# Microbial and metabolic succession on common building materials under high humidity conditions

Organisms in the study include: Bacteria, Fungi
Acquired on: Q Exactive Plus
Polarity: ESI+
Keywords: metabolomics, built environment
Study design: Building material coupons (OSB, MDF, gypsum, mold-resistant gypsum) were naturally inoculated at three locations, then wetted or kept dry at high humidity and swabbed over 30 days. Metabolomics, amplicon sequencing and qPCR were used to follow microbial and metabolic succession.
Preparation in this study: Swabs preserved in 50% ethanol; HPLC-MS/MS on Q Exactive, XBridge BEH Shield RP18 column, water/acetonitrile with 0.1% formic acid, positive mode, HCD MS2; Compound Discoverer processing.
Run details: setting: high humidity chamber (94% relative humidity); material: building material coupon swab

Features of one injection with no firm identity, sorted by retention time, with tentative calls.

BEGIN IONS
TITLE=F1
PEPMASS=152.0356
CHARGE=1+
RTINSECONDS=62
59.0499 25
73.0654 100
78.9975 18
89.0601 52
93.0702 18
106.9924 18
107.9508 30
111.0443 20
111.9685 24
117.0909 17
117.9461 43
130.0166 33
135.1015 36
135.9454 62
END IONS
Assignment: By mass alone: 89.0601 C4H9O2+, 73.0654 C4H9O+. Possible markers: 89.0601 (polyethylene glycol unit).

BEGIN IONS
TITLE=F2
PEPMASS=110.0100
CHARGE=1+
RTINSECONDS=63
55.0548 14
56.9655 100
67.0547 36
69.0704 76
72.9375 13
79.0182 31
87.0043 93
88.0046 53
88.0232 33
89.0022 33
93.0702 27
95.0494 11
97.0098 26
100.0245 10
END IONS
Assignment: Unassigned.

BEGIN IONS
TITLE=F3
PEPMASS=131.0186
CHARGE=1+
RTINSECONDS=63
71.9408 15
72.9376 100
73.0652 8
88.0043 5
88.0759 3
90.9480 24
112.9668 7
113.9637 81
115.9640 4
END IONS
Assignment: Reads as inorganic or metal-containing ion. Estimated probability 0.80.

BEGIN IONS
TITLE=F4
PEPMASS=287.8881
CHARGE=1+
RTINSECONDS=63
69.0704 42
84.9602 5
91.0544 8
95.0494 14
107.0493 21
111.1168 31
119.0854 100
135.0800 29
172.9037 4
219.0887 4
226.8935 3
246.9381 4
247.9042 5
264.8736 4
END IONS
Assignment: By mass alone: 69.0704 C5H9+.

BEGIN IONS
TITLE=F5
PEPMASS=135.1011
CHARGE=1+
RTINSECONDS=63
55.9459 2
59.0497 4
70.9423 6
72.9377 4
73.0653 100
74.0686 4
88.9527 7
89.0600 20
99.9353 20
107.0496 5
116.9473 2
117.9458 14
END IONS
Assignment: Likely 2-(2-Ethoxyethoxy)ethanol, CCOCCOCCO (C6H14O3, [M+H]+). Likely class: Organooxygen compounds. Estimated probability 0.78.
Structure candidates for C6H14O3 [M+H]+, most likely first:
  2-(2-Ethoxyethoxy)ethanol, CCOCCOCCO: 0.78
  other: 0.22
Peak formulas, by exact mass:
  59.0497 C3H7O+ loss of C3H8O2
  73.0653 C4H9O+ (piece *CCOCC)
  89.0600 C4H9O2+ loss of C2H6O

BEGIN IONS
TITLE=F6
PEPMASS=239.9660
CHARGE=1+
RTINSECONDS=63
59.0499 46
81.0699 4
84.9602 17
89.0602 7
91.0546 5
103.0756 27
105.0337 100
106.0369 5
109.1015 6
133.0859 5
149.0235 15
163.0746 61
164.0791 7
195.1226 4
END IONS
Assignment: Reads as inorganic or metal-containing ion. This scan alone may not settle the call. Estimated probability 0.78.

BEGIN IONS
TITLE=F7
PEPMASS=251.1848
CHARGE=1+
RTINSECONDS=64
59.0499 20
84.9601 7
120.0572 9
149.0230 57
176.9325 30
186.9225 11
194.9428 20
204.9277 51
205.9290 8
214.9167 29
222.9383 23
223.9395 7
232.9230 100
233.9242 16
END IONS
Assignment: Tentative composition C12H27O5+. This spectrum alone may not be enough to confirm it. Some main peaks are unassigned, so the spectrum may be mixed.

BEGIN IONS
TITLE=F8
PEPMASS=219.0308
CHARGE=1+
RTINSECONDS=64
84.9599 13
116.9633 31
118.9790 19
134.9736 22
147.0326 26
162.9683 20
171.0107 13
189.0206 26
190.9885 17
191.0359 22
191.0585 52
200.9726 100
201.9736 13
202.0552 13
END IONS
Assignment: Reads as iron adduct ion (FeC7H15O4+). This scan alone may not settle the call. Estimated probability 0.92.

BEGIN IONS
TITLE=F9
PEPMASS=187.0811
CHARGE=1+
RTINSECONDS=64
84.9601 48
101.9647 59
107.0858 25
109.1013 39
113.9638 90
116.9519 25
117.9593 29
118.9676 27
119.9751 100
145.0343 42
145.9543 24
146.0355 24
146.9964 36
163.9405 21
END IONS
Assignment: Precursor loses C3H6 to 145.0343.

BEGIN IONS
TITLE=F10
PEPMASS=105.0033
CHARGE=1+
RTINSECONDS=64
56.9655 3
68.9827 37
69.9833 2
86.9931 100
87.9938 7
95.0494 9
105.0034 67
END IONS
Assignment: Precursor loses H2O to 86.9931, 2 H2O to 68.9827.

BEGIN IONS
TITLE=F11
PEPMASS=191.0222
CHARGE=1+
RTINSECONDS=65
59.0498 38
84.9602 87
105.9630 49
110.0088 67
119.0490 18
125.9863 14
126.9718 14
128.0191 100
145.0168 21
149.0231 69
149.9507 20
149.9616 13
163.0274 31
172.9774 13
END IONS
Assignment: Reads as calcium adduct ion (CaC5H11O5+). Estimated probability 0.63.

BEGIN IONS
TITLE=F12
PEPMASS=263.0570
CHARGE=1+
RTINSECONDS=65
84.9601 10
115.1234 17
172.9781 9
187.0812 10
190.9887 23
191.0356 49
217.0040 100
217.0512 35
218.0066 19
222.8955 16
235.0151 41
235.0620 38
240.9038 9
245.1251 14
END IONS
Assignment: Precursor loses CO to 235.0620, CH2O2 to 217.0512.

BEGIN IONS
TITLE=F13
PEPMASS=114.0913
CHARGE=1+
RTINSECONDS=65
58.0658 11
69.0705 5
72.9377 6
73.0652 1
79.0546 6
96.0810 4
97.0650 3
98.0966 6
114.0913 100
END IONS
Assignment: C6H12NO+; most likely C6H11NO as [M+H]+. No structure assigned. Estimated probability 0.78.
Structure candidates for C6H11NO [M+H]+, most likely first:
  Caprolactam, OC1=NCCCCC1: 0.21
  oxepan-2-imine, N=C1CCCCCO1: 0.05
  other: 0.74
Peak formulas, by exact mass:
  58.0658 C3H8N+ loss of C3H4O
  69.0705 C5H9+ loss of CH3NO
  73.0652 C4H9O+ loss of C2H3N
  79.0546 C6H7+ loss of H2O + NH3
  96.0810 C6H10N+ loss of H2O
  97.0650 C6H9O+ loss of NH3
  114.0913 C6H12NO+ precursor

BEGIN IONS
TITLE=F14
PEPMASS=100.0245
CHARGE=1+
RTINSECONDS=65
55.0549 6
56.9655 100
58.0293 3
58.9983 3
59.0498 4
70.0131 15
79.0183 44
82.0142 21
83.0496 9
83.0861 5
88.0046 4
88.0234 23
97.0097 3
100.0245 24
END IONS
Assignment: Precursor loses H2O to 82.0142, CH2O to 70.0131.

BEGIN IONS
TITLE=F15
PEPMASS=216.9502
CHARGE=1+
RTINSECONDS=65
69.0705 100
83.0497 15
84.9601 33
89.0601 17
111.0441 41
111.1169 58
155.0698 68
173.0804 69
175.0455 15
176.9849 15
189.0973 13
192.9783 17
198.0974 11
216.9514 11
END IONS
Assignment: Not annotated.

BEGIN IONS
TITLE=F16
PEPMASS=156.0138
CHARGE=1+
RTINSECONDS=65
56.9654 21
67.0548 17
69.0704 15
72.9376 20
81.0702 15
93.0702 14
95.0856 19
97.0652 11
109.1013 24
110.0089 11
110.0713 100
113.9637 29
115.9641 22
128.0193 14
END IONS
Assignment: Reads as inorganic or metal-containing ion. This scan alone may not settle the call. Estimated probability 0.78.

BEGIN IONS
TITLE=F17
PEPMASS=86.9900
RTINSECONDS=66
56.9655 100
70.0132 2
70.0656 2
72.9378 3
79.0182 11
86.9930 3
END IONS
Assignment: Reads as inorganic or metal-containing ion. Estimated probability 0.80.

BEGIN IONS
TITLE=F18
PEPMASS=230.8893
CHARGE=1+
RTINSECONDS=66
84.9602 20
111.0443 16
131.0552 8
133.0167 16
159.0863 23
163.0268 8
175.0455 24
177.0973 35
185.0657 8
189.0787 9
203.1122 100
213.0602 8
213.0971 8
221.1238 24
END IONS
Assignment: Unassigned.

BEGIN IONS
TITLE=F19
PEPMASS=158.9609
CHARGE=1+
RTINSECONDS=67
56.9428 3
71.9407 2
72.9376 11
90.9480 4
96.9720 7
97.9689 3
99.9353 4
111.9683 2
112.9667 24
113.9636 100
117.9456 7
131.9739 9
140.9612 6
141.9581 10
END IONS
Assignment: Reads as inorganic or metal-containing ion. Estimated probability 0.80.

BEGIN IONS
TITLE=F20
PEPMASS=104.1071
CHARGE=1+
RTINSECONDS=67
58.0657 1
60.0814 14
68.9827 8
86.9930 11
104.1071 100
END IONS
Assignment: Best structure, with high confidence: Choline, C[N+](C)(C)CCO (C5H14NO, [M]+).

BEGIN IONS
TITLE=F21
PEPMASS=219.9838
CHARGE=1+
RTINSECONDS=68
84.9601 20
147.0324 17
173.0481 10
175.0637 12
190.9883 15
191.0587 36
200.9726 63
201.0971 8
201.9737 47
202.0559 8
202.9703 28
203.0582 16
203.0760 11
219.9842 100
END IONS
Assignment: Reads as iron adduct ion (FeC6H12O3S+). Estimated probability 0.62.

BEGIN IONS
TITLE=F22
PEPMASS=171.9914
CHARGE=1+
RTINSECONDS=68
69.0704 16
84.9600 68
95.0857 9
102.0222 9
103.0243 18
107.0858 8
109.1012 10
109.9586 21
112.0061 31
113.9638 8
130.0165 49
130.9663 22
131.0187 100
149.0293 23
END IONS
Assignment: Reads as inorganic or metal-containing ion. This scan alone may not settle the call. Estimated probability 0.78.

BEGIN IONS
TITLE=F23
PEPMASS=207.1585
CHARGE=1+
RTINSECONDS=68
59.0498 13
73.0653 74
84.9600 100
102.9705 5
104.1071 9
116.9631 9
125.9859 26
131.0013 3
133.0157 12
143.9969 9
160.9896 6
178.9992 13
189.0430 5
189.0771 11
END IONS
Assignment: C10H23O4+; most likely C10H22O4 as [M+H]+. No structure assigned. Some main peaks are unassigned, so the spectrum may be mixed.

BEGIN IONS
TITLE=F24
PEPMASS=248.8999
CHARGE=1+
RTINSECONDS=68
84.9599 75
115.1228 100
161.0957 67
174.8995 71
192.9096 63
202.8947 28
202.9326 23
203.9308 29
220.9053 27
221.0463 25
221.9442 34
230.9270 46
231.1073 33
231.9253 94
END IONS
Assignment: Reads as inorganic or metal-containing ion. Estimated probability 0.80.

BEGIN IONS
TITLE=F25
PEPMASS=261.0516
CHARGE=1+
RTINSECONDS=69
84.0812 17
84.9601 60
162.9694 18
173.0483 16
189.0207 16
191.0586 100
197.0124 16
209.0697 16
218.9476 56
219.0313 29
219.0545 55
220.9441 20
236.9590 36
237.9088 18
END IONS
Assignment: Reads as iron adduct ion (FeC8H17N2O4+). Estimated probability 0.70.

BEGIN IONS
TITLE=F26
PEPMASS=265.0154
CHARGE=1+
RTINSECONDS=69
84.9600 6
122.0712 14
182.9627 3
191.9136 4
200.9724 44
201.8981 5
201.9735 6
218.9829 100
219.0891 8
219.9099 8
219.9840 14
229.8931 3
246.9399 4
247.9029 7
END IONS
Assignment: Reads as inorganic or metal-containing ion. Estimated probability 0.80.

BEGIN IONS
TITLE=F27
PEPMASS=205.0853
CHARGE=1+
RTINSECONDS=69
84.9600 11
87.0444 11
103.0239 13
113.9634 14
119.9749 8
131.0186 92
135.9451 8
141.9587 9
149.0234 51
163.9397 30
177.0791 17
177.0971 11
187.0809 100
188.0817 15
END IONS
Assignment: Precursor loses C4H8 to 149.0234. By mass alone: 87.0444 C4H7O2+.

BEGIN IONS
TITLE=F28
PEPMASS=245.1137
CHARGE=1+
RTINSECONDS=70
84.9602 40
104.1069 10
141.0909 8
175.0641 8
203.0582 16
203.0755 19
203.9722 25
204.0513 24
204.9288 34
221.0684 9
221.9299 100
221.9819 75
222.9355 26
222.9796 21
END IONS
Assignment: Tentative composition C10H22KO4+. This ion alone may not settle the call. Some main peaks are unassigned, so the spectrum may be mixed.

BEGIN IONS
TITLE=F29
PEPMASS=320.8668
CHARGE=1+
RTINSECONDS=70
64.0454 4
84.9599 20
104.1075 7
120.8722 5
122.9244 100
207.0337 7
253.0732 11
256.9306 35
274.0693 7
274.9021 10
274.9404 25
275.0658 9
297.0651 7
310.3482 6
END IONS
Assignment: Reads as inorganic or metal-containing ion. Estimated probability 0.80.
